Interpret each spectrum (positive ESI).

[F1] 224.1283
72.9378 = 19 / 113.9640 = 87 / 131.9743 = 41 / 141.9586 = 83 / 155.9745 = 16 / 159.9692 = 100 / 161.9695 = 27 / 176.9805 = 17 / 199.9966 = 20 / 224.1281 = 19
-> Best ion formula, uncertain: C12H18NO3+. The call may need more than this one scan. Much of the strong signal is not assigned to this ion. RT = 4.7 min

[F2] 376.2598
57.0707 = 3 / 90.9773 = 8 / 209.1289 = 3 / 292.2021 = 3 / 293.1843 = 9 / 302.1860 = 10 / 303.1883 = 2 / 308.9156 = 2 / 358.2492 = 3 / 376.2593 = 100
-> Precursor loses H2O to 358.2492. Best ion formula, uncertain: C21H34N3O3+. The call may need more than this one scan. RT = 4.8 min

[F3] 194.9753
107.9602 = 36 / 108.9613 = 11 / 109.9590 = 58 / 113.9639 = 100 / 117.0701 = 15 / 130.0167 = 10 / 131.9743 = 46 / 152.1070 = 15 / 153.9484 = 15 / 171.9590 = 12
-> Reads as inorganic or metal-containing ion. RT = 4.6 min

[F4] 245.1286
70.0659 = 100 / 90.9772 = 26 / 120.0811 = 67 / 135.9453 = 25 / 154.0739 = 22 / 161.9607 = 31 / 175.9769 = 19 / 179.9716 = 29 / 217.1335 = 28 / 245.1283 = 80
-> Precursor loses CO to 217.1335. Tentatively cyclo(L-Phe-D-Pro), O=C1NC(Cc2ccccc2)C(=O)N2CCCC12 or a related isomer (C14H16N2O2, [M+H]+). Likely class: Carboxylic acids and derivatives. RT = 4.6 min.
Chance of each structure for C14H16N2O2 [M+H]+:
  cyclo(L-Phe-D-Pro), O=C1NC(Cc2ccccc2)C(=O)N2CCCC12, p=0.57
  other, p=0.43

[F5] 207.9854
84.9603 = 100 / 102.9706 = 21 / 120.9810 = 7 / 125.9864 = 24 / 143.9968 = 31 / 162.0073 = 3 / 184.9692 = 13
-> Reads as inorganic or metal-containing ion. RT = 4.5 min

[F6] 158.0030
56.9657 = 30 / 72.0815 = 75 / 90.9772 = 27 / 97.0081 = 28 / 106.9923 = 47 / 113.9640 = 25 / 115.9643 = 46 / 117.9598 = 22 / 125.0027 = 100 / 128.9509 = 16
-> Formula: undetermined. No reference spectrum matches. RT = 4.5 min

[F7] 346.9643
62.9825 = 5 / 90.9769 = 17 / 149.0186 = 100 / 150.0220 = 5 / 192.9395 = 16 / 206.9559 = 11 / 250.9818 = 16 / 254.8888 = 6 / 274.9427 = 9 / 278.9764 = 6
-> Reads as inorganic or metal-containing ion. RT = 4.7 min

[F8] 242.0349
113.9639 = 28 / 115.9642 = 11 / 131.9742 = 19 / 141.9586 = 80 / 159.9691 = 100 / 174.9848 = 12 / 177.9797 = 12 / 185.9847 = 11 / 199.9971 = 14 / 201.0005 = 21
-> Reads as inorganic or metal-containing ion. RT = 4.5 min

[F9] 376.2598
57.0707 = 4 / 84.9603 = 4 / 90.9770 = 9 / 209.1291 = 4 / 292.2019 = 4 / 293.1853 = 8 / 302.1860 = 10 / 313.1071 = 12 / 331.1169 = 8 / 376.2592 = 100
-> Best ion formula, uncertain: C21H34N3O3+. The call may need more than this one scan. RT = 4.6 min

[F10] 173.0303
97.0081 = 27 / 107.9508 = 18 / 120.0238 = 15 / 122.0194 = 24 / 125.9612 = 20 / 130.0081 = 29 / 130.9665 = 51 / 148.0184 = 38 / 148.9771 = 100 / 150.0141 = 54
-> Formula: undetermined. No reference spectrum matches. RT = 4.6 min

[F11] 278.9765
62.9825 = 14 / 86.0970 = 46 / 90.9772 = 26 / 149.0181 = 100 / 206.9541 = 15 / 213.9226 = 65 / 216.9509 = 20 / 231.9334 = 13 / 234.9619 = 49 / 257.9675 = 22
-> Reads as inorganic or metal-containing ion. RT = 4.5 min

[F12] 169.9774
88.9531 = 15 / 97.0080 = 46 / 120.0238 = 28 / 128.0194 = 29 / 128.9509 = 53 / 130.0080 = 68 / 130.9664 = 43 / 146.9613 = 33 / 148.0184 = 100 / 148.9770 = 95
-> Reads as iron adduct ion (FeC4H6N2O2+). RT = 4.5 min

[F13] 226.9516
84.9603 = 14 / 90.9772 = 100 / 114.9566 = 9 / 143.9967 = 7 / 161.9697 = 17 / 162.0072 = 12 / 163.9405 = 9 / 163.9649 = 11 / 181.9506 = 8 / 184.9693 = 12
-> Reads as inorganic or metal-containing ion. RT = 4.6 min

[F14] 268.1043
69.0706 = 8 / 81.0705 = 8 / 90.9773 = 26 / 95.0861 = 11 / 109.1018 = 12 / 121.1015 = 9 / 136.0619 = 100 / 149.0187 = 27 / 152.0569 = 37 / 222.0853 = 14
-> Precursor loses C5H8O4 to 136.0619. Best ion formula, uncertain: C10H14N5O4+. RT = 4.7 min

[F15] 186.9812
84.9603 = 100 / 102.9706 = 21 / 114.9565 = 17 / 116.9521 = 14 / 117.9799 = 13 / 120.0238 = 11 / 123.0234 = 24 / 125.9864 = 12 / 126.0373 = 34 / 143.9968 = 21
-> Reads as inorganic or metal-containing ion. RT = 4.7 min

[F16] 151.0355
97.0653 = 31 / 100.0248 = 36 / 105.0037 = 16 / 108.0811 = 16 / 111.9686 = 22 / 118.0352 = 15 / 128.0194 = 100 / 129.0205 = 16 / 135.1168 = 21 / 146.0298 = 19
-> Formula: undetermined. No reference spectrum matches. RT = 4.7 min

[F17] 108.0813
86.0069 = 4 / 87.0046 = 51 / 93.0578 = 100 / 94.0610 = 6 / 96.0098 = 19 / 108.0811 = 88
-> [M+H]+ of C7H9N; probably N-Methylaniline, CNc1ccccc1 or a near isomer. Likely class: Organonitrogen compounds. RT = 4.6 min.
Chance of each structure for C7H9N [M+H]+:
  N-Methylaniline, CNc1ccccc1, p=0.46
  other, p=0.54

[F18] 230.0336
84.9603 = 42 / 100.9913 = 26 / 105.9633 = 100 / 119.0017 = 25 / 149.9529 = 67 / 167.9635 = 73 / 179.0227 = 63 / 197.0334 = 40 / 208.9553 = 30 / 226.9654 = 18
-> Precursor loses C5H7NO3 to 100.9913. Formula: undetermined. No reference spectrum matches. RT = 4.5 min

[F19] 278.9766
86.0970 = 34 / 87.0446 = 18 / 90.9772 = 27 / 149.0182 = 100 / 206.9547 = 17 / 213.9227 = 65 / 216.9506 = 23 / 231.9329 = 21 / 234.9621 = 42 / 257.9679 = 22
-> Reads as inorganic or metal-containing ion. RT = 4.7 min

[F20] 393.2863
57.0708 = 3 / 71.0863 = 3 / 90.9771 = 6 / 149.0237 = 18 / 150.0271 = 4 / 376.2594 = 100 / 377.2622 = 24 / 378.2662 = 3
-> Precursor loses NH3 to 376.2594. Best ion formula, uncertain: C21H37N4O3+. RT = 4.8 min.
Chance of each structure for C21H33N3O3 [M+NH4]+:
  CC(C)(C)C(=O)Nc1cc(NC(=O)C(C)(C)C)cc(NC(=O)C(C)(C)C)c1, p=0.25
  other, p=0.75

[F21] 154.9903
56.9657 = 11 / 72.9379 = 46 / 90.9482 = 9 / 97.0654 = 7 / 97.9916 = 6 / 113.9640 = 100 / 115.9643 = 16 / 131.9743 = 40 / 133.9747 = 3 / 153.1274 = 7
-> Reads as inorganic or metal-containing ion. RT = 4.6 min

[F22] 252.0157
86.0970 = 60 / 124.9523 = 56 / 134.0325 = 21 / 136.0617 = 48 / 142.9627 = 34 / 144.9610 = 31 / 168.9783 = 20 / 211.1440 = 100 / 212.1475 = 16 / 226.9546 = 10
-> Formula: undetermined. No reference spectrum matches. RT = 4.5 min

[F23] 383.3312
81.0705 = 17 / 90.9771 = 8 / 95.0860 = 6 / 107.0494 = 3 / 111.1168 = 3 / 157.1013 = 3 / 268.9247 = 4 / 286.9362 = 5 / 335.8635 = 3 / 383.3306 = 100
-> Best ion formula, uncertain: C27H43O+. RT = 4.6 min.
Chance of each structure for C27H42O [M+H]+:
  3,5-cholestadien-7-one, CC(C)CCCC(C)C1CCC2C3C(=O)C=C4C=CCCC4(C)C3CCC12C, p=0.17
  CC(C)CCCC(C)C1CCC2C3C(C=O)=C4C=CCCC4(C)C3CCC12C, p=0.05
  other, p=0.78

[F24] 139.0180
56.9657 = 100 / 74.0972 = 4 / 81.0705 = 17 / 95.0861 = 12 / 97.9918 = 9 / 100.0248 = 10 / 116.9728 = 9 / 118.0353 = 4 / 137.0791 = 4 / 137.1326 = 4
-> Formula: undetermined. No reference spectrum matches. RT = 4.6 min

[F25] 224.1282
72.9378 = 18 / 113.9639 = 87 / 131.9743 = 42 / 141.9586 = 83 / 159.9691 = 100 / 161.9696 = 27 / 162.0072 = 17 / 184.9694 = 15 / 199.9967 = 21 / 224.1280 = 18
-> Best ion formula, uncertain: C12H18NO3+. The call may need more than this one scan. Much of the strong signal is not assigned to this ion. RT = 4.5 min

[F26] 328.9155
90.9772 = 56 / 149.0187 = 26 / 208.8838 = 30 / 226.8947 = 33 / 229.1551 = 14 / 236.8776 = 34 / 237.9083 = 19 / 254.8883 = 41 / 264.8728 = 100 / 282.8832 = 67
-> Reads as inorganic or metal-containing ion. RT = 4.6 min

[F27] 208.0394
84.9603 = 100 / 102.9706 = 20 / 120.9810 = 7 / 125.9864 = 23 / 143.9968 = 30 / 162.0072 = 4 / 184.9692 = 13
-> Reads as calcium adduct ion (CaC7H10N3O2+). RT = 4.8 min

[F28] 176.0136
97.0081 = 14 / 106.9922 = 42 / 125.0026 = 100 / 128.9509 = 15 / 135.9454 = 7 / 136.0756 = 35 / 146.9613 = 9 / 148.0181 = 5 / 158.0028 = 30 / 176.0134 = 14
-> Precursor loses H2O to 158.0028. Formula: undetermined. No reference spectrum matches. RT = 4.5 min

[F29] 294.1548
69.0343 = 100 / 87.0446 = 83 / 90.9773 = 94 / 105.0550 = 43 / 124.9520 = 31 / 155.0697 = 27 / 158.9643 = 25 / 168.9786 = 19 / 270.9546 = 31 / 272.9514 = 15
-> Tentatively 3R-[3R-(3R-Hydroxybutyryloxy)-butyryloxy)buteric acid, CC(O)CC(=O)OC(C)CC(=O)OC(C)CC(=O)O or a related isomer (C12H20O7, [M+NH4]+). RT = 4.6 min.
Chance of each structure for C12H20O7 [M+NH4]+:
  3R-[3R-(3R-Hydroxybutyryloxy)-butyryloxy)buteric acid, CC(O)CC(=O)OC(C)CC(=O)OC(C)CC(=O)O, p=0.29
  other, p=0.71

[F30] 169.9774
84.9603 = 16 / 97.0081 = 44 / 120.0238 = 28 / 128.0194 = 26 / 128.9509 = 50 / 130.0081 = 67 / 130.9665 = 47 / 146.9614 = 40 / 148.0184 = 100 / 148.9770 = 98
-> Reads as iron adduct ion (FeC4H6N2O2+). RT = 4.7 min

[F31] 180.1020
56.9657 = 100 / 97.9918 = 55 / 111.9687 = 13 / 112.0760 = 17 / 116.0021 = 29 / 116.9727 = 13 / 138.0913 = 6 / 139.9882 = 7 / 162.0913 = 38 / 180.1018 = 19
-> Precursor loses H2O to 162.0913. Best ion formula, uncertain: C10H14NO2+. Possibly formed in the source. Much of the strong signal is not assigned to this ion. RT = 4.6 min

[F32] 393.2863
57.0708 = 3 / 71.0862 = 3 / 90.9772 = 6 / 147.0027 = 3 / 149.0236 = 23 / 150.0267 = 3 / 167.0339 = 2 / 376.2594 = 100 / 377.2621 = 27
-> Precursor loses NH3 to 376.2594. Best ion formula, uncertain: C21H37N4O3+. RT = 4.6 min.
Chance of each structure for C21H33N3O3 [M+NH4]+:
  CC(C)(C)C(=O)Nc1cc(NC(=O)C(C)(C)C)cc(NC(=O)C(C)(C)C)c1, p=0.25
  other, p=0.75

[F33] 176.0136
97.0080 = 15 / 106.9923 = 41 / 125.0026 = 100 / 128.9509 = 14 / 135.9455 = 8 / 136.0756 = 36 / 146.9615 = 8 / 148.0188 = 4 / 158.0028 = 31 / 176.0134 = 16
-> Precursor loses H2O to 158.0028. Formula: undetermined. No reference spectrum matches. RT = 4.7 min

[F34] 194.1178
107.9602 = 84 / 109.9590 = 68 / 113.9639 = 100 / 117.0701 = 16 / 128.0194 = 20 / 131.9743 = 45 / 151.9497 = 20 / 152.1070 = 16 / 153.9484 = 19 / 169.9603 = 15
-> Precursor loses C2H2O to 152.1070. Best ion formula, uncertain: C11H16NO2+. Much of the strong signal is not assigned to this ion. RT = 4.6 min

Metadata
Sample origin: Streptomyces nojiriensis
Acquired on: Q Exactive HF
Study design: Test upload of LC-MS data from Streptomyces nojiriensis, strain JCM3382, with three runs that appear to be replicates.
This injection: strain: JCM3382
Data set: Test upload 20210730 test Data set
Tags: none
